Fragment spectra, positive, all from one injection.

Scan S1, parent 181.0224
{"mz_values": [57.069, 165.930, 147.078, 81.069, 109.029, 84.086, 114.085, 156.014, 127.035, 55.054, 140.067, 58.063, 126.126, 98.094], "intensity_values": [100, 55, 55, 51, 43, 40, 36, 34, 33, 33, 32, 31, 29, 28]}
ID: Unassigned. RT = 86 s

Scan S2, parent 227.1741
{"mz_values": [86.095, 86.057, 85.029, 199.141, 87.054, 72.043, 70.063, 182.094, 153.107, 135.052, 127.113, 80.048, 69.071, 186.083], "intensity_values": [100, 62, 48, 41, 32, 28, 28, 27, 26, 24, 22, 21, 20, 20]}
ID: Composition C12H23N2O2+; not identified further. Likely class: Carboxylic acids and derivatives. This scan alone may not settle the call. RT = 89 s.
Chance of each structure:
- 27% Leucylleucine, CC(C)CC(N)C(=O)NC(CC(C)C)C(=O)O as [M+H-H2O]+
- 9% Cyclo-(Leu-Ile), CCC(C)C1N=C(O)C(CC(C)C)N=C1O as [M+H]+
- 7% Cyclo(L-leucyl-leucyl), CC(C)CC1NC(=O)C(CC(C)C)NC1=O as [M+H]+
- 57% not listed
Annotated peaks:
- 69.071 C5H9+ (loss of C7H14N2O2)
- 70.063 C4H8N+ (loss of C8H15NO2)
- 72.043 C3H6NO+ (loss of C9H17NO)
- 80.048 C5H6N+ (loss of C7H17NO2)
- 85.029 C4H5O2+ (loss of C8H18N2)
- 86.095 C5H12N+ (loss of C7H11NO2)
- 87.054 C3H7N2O+ (loss of C9H16O)
- 127.113 C8H15O+ (loss of C4H8N2O)

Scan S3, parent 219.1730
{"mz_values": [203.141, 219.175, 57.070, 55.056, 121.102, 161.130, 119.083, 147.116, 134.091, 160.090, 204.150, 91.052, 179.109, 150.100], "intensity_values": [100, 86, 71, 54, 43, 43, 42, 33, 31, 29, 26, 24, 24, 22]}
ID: Ion formula probably C15H23O+. Much of the strong signal is not assigned to this ion. RT = 106 s

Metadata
Organism or sample type: Antarctic bacteria
Mass spectrometer: Agilent QTOF
Data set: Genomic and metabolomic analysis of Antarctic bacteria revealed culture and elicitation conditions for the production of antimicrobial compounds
Keywords: Metabolome, Antarctic, Bacteria
Accession: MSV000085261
